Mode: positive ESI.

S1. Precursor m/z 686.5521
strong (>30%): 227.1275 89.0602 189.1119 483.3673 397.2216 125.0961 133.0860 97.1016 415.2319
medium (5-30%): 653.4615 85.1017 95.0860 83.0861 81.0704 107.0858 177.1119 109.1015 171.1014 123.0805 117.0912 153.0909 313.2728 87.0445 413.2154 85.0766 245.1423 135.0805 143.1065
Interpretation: Low-mass fragments fit 133.0860 C6H13O3+, 117.0912 C6H13O2+, 109.1015 C8H13+, 107.0858 C8H11+, 97.1016 C7H13+, 95.0860 C7H11+, 89.0602 C4H9O2+, 87.0445 C4H7O2+, 85.1017 C6H13+, 85.0766 C4H9N2+, 83.0861 C6H11+, 81.0704 C6H9+. Commonly read as 133.0860 (polyethylene glycol unit), 89.0602 (polyethylene glycol unit), though other structures fit. No confident formula. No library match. Retention time: 6.0 min.

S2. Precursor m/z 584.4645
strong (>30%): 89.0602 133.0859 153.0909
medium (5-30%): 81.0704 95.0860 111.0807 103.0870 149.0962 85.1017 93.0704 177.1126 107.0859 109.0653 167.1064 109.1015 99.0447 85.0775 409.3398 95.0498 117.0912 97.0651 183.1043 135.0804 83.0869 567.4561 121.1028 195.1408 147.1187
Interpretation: Low-mass fragments fit 149.0962 C10H13O+, 133.0859 C6H13O3+, 117.0912 C6H13O2+, 111.0807 C7H11O+, 109.1015 C8H13+, 109.0653 C7H9O+, 107.0859 C8H11+, 103.0870 C4H11N2O+, 99.0447 C5H7O2+, 97.0651 C6H9O+, 95.0860 C7H11+, 95.0498 C6H7O+, 93.0704 C7H9+, 89.0602 C4H9O2+, 85.1017 C6H13+, 81.0704 C6H9+. Commonly read as 133.0859 (polyethylene glycol unit), 89.0602 (polyethylene glycol unit), though other structures fit. No confident formula. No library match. Retention time: 6.0 min.

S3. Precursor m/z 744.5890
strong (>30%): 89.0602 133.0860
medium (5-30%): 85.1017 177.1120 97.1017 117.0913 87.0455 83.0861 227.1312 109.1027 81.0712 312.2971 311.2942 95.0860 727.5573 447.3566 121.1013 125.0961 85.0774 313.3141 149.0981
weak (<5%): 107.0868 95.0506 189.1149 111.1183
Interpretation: Low-mass fragments fit 133.0860 C6H13O3+, 117.0913 C6H13O2+, 97.1017 C7H13+, 95.0860 C7H11+, 89.0602 C4H9O2+, 85.1017 C6H13+, 83.0861 C6H11+. Commonly read as 133.0860 (polyethylene glycol unit), 89.0602 (polyethylene glycol unit), though other structures fit. No confident formula. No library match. Retention time: 6.0 min.

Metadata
Species: Homo sapiens
Mass spectrometer: Q Exactive
Preparation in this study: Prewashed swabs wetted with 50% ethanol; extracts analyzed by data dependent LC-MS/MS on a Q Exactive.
Sample: material: skin and surface swab; extract: 50% ethanol swab
Data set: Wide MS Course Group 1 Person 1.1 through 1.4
